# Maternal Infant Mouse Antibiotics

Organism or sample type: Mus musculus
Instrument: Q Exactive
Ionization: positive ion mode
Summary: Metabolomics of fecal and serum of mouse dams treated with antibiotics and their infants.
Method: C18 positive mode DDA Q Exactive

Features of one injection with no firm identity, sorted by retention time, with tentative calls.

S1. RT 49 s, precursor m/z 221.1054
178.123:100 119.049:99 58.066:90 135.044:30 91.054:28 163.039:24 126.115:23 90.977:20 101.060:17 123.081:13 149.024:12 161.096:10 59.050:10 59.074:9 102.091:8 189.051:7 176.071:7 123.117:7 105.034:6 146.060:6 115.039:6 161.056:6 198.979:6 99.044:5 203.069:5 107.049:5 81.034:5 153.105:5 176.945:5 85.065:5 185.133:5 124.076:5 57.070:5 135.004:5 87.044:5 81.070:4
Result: Small ions: 146.060 C9H8NO+, 102.091 C5H12NO+, 101.060 C5H9O2+, 99.044 C5H7O2+, 91.054 C7H7+, 59.050 C3H7O+, 58.066 C3H8N+. Often a marker: 91.054 (benzyl or tropylium); isomers are possible. No formula scored well. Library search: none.

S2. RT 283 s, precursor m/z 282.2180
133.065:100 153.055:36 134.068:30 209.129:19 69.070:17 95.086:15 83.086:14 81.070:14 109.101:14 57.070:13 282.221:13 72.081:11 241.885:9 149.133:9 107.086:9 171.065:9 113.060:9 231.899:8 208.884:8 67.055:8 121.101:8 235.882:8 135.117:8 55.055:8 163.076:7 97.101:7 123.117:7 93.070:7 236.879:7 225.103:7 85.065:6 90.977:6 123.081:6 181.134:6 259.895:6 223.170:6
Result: Small ions: 149.133 C11H17+, 135.117 C10H15+, 123.117 C9H15+, 123.081 C8H11O+, 121.101 C9H13+, 113.060 C6H9O2+, 109.101 C8H13+, 107.086 C8H11+, 97.101 C7H13+, 95.086 C7H11+, 93.070 C7H9+, 85.065 C5H9O+, 83.086 C6H11+, 81.070 C6H9+, 72.081 C4H10N+, 69.070 C5H9+, 67.055 C5H7+, 57.070 C4H9+, 55.055 C4H7+. No formula scored well. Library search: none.

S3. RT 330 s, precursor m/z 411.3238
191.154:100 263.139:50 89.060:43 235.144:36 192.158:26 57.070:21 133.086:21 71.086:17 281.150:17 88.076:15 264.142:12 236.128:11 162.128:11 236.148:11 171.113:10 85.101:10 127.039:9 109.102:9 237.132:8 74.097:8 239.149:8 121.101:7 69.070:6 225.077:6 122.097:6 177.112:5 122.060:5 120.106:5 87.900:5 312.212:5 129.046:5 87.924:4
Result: Small ions: 171.113 C8H15N2O2+, 162.128 C11H16N+, 133.086 C6H13O3+, 127.039 C6H7O3+, 122.097 C8H12N+, 122.060 C7H8NO+, 121.101 C9H13+, 109.102 C8H13+, 89.060 C4H9O2+, 88.076 C4H10NO+, 85.101 C6H13+, 74.097 C4H12N+, 71.086 C5H11+, 69.070 C5H9+, 57.070 C4H9+. Often a marker: 133.086 (polyethylene glycol unit), 89.060 (polyethylene glycol unit); isomers are possible. No formula scored well. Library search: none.

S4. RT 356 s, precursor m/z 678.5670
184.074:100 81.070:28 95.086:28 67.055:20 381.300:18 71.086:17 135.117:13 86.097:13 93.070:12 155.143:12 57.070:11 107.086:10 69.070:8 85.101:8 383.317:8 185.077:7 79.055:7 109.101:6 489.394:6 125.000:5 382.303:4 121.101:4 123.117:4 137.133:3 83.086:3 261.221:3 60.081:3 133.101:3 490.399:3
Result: Small ions: 155.143 C10H19O+, 135.117 C10H15+, 109.101 C8H13+, 107.086 C8H11+, 95.086 C7H11+, 93.070 C7H9+, 86.097 C5H12N+, 85.101 C6H13+, 81.070 C6H9+, 79.055 C6H7+, 71.086 C5H11+, 69.070 C5H9+, 67.055 C5H7+, 57.070 C4H9+. No formula scored well. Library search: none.

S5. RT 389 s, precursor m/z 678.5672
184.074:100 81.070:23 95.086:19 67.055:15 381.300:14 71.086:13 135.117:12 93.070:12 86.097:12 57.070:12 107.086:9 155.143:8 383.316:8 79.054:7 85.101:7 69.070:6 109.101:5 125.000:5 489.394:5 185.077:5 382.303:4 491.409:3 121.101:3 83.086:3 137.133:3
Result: Small ions: 155.143 C10H19O+, 135.117 C10H15+, 109.101 C8H13+, 107.086 C8H11+, 95.086 C7H11+, 93.070 C7H9+, 86.097 C5H12N+, 85.101 C6H13+, 81.070 C6H9+, 79.054 C6H7+, 71.086 C5H11+, 69.070 C5H9+, 67.055 C5H7+, 57.070 C4H9+. No formula scored well. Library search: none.

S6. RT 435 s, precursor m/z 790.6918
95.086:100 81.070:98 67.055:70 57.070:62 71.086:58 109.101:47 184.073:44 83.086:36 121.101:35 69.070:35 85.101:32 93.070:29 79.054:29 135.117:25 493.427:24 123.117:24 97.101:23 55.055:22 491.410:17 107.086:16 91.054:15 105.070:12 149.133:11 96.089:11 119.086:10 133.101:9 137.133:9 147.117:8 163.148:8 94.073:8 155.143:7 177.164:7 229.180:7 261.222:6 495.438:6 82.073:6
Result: Small ions: 163.148 C12H19+, 155.143 C10H19O+, 149.133 C11H17+, 147.117 C11H15+, 137.133 C10H17+, 135.117 C10H15+, 133.101 C10H13+, 123.117 C9H15+, 121.101 C9H13+, 119.086 C9H11+, 109.101 C8H13+, 107.086 C8H11+, 105.070 C8H9+, 97.101 C7H13+, 95.086 C7H11+, 93.070 C7H9+, 91.054 C7H7+, 85.101 C6H13+, 83.086 C6H11+, 81.070 C6H9+, 79.054 C6H7+, 71.086 C5H11+, 69.070 C5H9+, 67.055 C5H7+, 57.070 C4H9+, 55.055 C4H7+. No formula scored well. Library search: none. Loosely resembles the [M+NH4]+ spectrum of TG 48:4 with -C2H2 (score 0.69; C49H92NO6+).

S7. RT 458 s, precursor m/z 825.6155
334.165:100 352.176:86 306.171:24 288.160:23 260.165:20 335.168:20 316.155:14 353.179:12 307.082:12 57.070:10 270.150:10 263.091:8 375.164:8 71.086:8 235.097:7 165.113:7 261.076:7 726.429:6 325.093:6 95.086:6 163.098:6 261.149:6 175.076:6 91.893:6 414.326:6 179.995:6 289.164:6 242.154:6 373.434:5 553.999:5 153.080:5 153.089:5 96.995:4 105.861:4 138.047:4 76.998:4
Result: Small ions: 163.098 C8H11N4+, 95.086 C7H11+, 71.086 C5H11+, 57.070 C4H9+. No formula scored well. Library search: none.

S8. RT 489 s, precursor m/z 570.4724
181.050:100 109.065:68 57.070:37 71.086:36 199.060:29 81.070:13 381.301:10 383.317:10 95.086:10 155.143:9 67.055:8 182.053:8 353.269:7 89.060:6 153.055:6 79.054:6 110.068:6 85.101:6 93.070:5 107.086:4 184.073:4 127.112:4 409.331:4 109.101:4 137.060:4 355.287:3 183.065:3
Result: Likely formula C33H60O6 ([M+NH4]+, ion C33H64NO6+).
Peak formulas, by exact mass: 57.070 C4H9+; 67.055 C5H7+; 71.086 C5H11+; 79.054 C6H7+; 81.070 C6H9+; 85.101 C6H13+; 93.070 C7H9+; 95.086 C7H11+; 107.086 C8H11+; 109.065 C7H9O+; 127.112 C8H15O+; 153.055 C8H9O3+; 155.143 C10H19O+; 181.050 C9H9O4+; 199.060 C9H11O5+; 353.269 C21H37O4+; 381.301 C23H41O4+ (C10H23NO2 lost); 383.317 C23H43O4+ (C10H21NO2 lost); 409.331 C25H45O4+ (C8H19NO2 lost)
Structure candidates for C33H60O6 [M+NH4]+, most likely first: tris(2-ethylhexyl) cyclohexane-1,2,4-tricarboxylate, CCCCC(CC)COC(=O)C1CCC(C(=O)OCC(CC)CCCC)C(C(=O)OCC(CC)CCCC)C1: 19%; tris(2-ethylhexyl) cyclohexane-1,2,3-tricarboxylate, CCCCC(CC)COC(=O)C1CCCC(C(=O)OCC(CC)CCCC)C1C(=O)OCC(CC)CCCC: 5%; tris(2-ethylhexyl) cyclohexane-1,3,5-tricarboxylate, CCCCC(CC)COC(=O)C1CC(C(=O)OCC(CC)CCCC)CC(C(=O)OCC(CC)CCCC)C1: 5%; tris(6-methylheptyl) cyclohexane-1,2,4-tricarboxylate, CC(C)CCCCCOC(=O)C1CCC(C(=O)OCCCCCC(C)C)C(C(=O)OCCCCCC(C)C)C1: 4%; trioctyl cyclohexane-1,2,4-tricarboxylate, CCCCCCCCOC(=O)C1CCC(C(=O)OCCCCCCCC)C(C(=O)OCCCCCCCC)C1: 4%; something else: 63%

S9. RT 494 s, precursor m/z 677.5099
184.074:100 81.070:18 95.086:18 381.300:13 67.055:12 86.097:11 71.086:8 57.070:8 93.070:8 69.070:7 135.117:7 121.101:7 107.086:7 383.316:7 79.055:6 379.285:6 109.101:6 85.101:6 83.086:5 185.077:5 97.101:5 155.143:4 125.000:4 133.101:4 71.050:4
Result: Small ions: 135.117 C10H15+, 121.101 C9H13+, 109.101 C8H13+, 107.086 C8H11+, 95.086 C7H11+, 93.070 C7H9+, 86.097 C5H12N+, 85.101 C6H13+, 83.086 C6H11+, 81.070 C6H9+, 79.055 C6H7+, 71.086 C5H11+, 69.070 C5H9+, 67.055 C5H7+, 57.070 C4H9+. No formula scored well. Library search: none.
